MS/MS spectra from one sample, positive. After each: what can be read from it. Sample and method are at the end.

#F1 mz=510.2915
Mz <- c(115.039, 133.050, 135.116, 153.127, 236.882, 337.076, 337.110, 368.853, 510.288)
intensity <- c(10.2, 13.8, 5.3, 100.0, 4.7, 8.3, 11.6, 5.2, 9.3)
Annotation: Tentative composition C23H44NO11+. Observed at 274 s.
Peak assignments: 510.288 precursor; 153.127 C10H17O+; 135.116 C10H15+; 133.050 C5H9O4+; 115.039 C5H7O3+

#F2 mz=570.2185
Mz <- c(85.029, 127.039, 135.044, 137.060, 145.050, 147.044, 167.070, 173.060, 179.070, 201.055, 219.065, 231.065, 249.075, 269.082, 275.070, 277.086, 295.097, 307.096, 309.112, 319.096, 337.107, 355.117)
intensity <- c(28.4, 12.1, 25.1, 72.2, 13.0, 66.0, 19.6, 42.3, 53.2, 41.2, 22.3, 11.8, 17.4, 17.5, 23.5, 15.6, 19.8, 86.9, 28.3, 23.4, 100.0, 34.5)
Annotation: C26H36NO13+; most likely C26H32O13 as [M+NH4]+. No structure assigned. Class: Lignan glycosides. Observed at 280 s.
Peak assignments: 309.112 C19H17O4+; 307.096 C19H15O4+; 295.097 C18H15O4+; 277.086 C18H13O3+; 275.070 C18H11O3+; 269.082 C16H13O4+; 249.075 C13H13O5+; 231.065 C13H11O4+; 219.065 C12H11O4+; 201.055 C12H9O3+; 179.070 C10H11O3+; 173.060 C11H9O2+; 167.070 C9H11O3+; 147.044 C9H7O2+; 145.050 C6H9O4+; 137.060 C8H9O2+; 135.044 C8H7O2+; 127.039 C6H7O3+; 85.029 C4H5O2+

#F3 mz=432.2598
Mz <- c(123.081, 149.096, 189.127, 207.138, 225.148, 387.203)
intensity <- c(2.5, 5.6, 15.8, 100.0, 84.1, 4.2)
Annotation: Tentative composition C21H38NO8+. Observed at 269 s.
Peak assignments: 387.203 C19H31O8+; 225.148 C13H21O3+; 207.138 C13H19O2+; 189.127 C13H17O+; 149.096 C10H13O+

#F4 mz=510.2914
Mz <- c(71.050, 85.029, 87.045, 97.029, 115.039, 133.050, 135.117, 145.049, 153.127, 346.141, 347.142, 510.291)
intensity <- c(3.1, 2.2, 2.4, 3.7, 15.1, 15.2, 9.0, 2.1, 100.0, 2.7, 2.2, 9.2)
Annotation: Tentative composition C23H44NO11+. Observed at 270 s.
Peak assignments: 510.291 precursor; 153.127 C10H17O+; 135.117 C10H15+; 133.050 C5H9O4+; 115.039 C5H7O3+

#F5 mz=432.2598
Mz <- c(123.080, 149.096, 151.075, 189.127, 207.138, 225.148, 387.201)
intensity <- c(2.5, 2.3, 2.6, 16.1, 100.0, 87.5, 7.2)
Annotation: Tentative composition C21H38NO8+. Observed at 270 s.
Peak assignments: 387.201 C19H31O8+; 225.148 C13H21O3+; 207.138 C13H19O2+; 189.127 C13H17O+

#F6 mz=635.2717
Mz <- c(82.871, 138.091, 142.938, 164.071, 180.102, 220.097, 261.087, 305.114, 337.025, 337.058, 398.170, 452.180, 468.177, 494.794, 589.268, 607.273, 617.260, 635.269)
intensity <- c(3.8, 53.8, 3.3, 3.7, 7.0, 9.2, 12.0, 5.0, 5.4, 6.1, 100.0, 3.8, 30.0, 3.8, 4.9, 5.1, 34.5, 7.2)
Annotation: C33H39N4O9+; most likely C33H38N4O9 as [M+H]+. No structure assigned. This scan alone may not settle the call. Observed at 277 s.
Peak assignments: 635.269 precursor; 617.260 C33H37N4O8+; 589.268 C32H37N4O7+; 468.177 C24H26N3O7+; 398.170 C21H24N3O5+; 305.114 C15H17N2O5+; 261.087 C13H13N2O4+; 220.097 C12H14NO3+; 180.102 C10H14NO2+; 138.091 C8H12NO+

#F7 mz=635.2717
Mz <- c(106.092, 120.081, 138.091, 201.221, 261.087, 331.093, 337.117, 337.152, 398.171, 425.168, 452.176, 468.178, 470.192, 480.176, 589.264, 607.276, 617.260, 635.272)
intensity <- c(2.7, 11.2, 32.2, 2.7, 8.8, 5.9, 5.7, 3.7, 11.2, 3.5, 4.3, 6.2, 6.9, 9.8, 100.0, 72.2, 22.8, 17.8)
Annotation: Tentative composition C33H39N4O9+. Observed at 280 s.
Peak assignments: 635.272 precursor; 617.260 C33H37N4O8+; 607.276 C32H39N4O8+; 589.264 C32H37N4O7+; 480.176 C25H26N3O7+; 470.192 C24H28N3O7+; 468.178 C24H26N3O7+; 398.171 C21H24N3O5+; 331.093 C16H15N2O6+; 261.087 C13H13N2O4+; 138.091 C8H12NO+; 120.081 C8H10N+

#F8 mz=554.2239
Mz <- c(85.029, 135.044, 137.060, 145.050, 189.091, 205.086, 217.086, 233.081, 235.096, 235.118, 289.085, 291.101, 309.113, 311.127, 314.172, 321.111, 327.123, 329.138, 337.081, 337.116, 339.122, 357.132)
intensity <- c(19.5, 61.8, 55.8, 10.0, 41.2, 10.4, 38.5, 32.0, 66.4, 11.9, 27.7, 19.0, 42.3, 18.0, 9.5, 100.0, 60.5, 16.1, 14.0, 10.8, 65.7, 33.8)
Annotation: C26H36NO12+; most likely C26H32O12 as [M+NH4]+. No structure assigned. Class: Lignan glycosides. Observed at 271 s.
Peak assignments: 357.132 C20H21O6+; 337.116 C16H19NO7+•; 337.081 C15H15NO8+•; 329.138 C19H21O5+; 327.123 C19H19O5+; 311.127 C19H19O4+; 291.101 C19H15O3+; 289.085 C19H13O3+; 235.118 C10H19O6+; 235.096 C13H15O4+; 233.081 C13H13O4+; 217.086 C13H13O3+; 205.086 C12H13O3+; 189.091 C12H13O2+; 145.050 C6H9O4+; 137.060 C8H9O2+; 135.044 C8H7O2+; 85.029 C4H5O2+

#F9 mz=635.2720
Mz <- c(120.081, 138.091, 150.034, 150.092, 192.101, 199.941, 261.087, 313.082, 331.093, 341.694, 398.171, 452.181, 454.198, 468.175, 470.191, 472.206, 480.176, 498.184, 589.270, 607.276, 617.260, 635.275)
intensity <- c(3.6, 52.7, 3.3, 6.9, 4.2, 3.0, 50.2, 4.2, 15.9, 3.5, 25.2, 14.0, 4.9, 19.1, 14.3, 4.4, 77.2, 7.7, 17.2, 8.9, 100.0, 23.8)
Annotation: C33H39N4O9+; most likely C33H38N4O9 as [M+H]+. No structure assigned. Observed at 285 s.
Peak assignments: 635.275 precursor; 617.260 C33H37N4O8+; 607.276 C32H39N4O8+; 480.176 C25H26N3O7+; 472.206 C24H30N3O7+; 470.191 C24H28N3O7+; 468.175 C24H26N3O7+; 454.198 C24H28N3O6+; 452.181 C24H26N3O6+; 398.171 C21H24N3O5+; 331.093 C16H15N2O6+; 313.082 C16H13N2O5+; 261.087 C13H13N2O4+; 192.101 C11H14NO2+; 150.092 C9H12NO+; 138.091 C8H12NO+

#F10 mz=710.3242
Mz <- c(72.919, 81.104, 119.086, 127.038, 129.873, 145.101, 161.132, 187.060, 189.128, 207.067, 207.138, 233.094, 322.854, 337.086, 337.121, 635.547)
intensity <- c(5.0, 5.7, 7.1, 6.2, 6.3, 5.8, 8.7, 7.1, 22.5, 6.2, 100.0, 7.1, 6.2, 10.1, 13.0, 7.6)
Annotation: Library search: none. No confident formula. By mass alone: 161.132 C12H17+, 145.101 C11H13+, 119.086 C9H11+. Observed at 282 s.

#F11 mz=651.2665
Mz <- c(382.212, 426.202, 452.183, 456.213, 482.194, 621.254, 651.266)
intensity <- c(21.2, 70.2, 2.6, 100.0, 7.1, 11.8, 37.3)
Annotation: Tentative composition C33H39N4O10+. This scan alone may not settle the call. Observed at 285 s.
Peak assignments: 651.266 precursor; 621.254 C32H37N4O9+; 482.194 C25H28N3O7+; 456.213 C24H30N3O6+; 426.202 C23H28N3O5+; 382.212 C22H28N3O3+

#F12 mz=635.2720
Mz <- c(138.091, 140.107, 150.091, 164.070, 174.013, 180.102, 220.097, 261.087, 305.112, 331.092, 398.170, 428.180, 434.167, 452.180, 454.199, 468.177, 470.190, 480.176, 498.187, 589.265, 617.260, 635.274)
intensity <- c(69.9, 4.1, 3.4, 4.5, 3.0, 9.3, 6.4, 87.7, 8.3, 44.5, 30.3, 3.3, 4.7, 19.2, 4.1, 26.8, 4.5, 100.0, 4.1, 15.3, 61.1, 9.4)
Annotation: C33H39N4O9+; most likely C33H38N4O9 as [M+H]+. No structure assigned. Observed at 283 s.
Peak assignments: 635.274 precursor; 617.260 C33H37N4O8+; 589.265 C32H37N4O7+; 498.187 C25H28N3O8+; 480.176 C25H26N3O7+; 470.190 C24H28N3O7+; 468.177 C24H26N3O7+; 398.170 C21H24N3O5+; 331.092 C16H15N2O6+; 305.112 C15H17N2O5+; 261.087 C13H13N2O4+; 220.097 C12H14NO3+; 180.102 C10H14NO2+; 164.070 C9H10NO2+; 140.107 C8H14NO+; 138.091 C8H12NO+

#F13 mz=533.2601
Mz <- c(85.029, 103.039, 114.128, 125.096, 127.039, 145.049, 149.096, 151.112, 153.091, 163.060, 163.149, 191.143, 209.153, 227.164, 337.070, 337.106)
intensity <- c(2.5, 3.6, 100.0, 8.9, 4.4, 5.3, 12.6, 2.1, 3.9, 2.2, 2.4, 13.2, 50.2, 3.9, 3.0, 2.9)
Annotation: Tentative composition C25H41O12+. Another ion of the same compound would help confirm this. Some main peaks are unassigned, so the spectrum may be mixed. Observed at 266 s.

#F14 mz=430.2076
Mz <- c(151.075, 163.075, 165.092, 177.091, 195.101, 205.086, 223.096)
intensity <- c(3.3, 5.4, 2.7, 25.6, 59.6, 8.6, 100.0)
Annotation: C20H32NO9+; most likely C20H28O9 as [M+NH4]+. No structure assigned. This scan alone may not settle the call. Observed at 277 s.
Peak assignments: 223.096 C12H15O4+; 205.086 C12H13O3+; 195.101 C11H15O3+; 177.091 C11H13O2+; 163.075 C10H11O2+

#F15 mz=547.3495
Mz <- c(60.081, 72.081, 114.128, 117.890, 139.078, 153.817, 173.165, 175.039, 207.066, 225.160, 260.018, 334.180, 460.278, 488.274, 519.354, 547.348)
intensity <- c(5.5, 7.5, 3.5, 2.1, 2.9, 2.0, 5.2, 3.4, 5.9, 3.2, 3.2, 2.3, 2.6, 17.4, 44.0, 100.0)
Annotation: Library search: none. Ranked ion formulas (unconfirmed): C29H47N4O6+ (score 0.14, explains 78%). Neutral losses: CO to 519.354. By mass alone: 173.165 C9H21N2O+, 114.128 C7H16N+, 72.081 C4H10N+, 60.081 C3H10N+. Observed at 284 s.

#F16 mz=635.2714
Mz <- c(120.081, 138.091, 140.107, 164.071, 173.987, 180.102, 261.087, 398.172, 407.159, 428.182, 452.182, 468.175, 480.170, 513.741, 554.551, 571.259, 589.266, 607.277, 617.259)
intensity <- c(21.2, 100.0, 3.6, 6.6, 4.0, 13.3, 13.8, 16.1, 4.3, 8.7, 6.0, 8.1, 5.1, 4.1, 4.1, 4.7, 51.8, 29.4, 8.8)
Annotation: Tentative composition C33H39N4O9+. Observed at 279 s.
Peak assignments: 617.259 C33H37N4O8+; 607.277 C32H39N4O8+; 589.266 C32H37N4O7+; 571.259 C32H35N4O6+; 468.175 C24H26N3O7+; 452.182 C24H26N3O6+; 428.182 C22H26N3O6+; 398.172 C21H24N3O5+; 261.087 C13H13N2O4+; 180.102 C10H14NO2+; 164.071 C9H10NO2+; 138.091 C8H12NO+; 120.081 C8H10N+

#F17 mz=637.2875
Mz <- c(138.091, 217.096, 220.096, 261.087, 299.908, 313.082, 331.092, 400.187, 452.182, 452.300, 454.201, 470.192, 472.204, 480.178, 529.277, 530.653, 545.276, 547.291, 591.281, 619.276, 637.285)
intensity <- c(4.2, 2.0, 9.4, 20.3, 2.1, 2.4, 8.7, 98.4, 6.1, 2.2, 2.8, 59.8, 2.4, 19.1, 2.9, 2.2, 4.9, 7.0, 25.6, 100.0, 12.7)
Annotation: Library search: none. Ranked ion formulas (unconfirmed): C33H41N4O9+ (score 0.32, explains 94%). Neutral losses: H2O to 619.276, CH2O2 to 591.281. Observed at 286 s.

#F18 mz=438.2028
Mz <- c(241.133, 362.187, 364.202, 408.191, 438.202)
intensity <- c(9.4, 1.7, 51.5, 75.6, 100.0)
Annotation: Tentative composition C24H28N3O5+. Observed at 280 s.
Peak assignments: 438.202 precursor; 408.191 C23H26N3O4+; 364.202 C22H26N3O2+; 241.133 C15H17N2O+

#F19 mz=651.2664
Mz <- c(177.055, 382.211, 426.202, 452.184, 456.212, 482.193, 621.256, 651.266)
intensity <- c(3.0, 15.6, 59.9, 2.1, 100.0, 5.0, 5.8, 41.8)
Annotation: Tentative composition C33H39N4O10+. This scan alone may not settle the call. Observed at 276 s.
Peak assignments: 651.266 precursor; 621.256 C32H37N4O9+; 482.193 C25H28N3O7+; 456.212 C24H30N3O6+; 426.202 C23H28N3O5+; 382.211 C22H28N3O3+

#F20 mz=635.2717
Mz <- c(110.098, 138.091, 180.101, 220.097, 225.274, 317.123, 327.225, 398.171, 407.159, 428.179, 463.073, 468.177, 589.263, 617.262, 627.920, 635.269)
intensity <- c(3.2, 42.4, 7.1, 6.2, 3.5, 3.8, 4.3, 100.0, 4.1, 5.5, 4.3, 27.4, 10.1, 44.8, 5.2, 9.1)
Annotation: C33H39N4O9+; most likely C33H38N4O9 as [M+H]+. No structure assigned. This scan alone may not settle the call. Observed at 271 s.
Peak assignments: 635.269 precursor; 617.262 C33H37N4O8+; 589.263 C32H37N4O7+; 468.177 C24H26N3O7+; 407.159 C23H23N2O5+; 398.171 C21H24N3O5+; 220.097 C12H14NO3+; 180.101 C10H14NO2+; 138.091 C8H12NO+

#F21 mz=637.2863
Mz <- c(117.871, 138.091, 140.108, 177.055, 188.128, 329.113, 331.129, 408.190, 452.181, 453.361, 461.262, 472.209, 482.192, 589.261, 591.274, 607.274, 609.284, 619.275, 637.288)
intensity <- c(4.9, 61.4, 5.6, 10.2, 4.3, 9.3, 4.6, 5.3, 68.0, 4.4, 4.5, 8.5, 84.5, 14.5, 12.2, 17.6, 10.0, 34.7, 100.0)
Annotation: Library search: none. Ranked ion formulas (unconfirmed): C33H41N4O9+ (score 0.20, explains 88%); C31H40F3N4O7+ (score 0.11, explains 89%). Neutral losses: H2O to 619.275. By mass alone: 140.108 C8H14NO+. Observed at 280 s.

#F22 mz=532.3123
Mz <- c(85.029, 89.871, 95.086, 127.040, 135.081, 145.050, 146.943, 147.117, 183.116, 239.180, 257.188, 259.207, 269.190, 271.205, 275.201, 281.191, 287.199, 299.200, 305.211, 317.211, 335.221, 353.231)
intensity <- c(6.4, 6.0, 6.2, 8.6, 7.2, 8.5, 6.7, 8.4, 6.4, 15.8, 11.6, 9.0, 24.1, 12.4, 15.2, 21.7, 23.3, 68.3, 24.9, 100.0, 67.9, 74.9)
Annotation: C26H46NO10+; most likely C26H42O10 as [M+NH4]+. No structure assigned. Observed at 273 s.
Peak assignments: 353.231 C20H33O5+; 335.221 C20H31O4+; 305.211 C19H29O3+; 287.199 C19H27O2+; 281.191 C20H25O+; 275.201 C18H27O2+; 271.205 C19H27O+; 269.190 C19H25O+; 259.207 C18H27O+; 239.180 C18H23+; 147.117 C11H15+; 145.050 C6H9O4+; 135.081 C9H11O+; 127.040 C6H7O3+; 95.086 C7H11+; 85.029 C4H5O2+

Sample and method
Organism: Zamia pumila
Instrument: Orbitrap Fusion
Material: stem
Setting: botanical garden, adult live plants
Data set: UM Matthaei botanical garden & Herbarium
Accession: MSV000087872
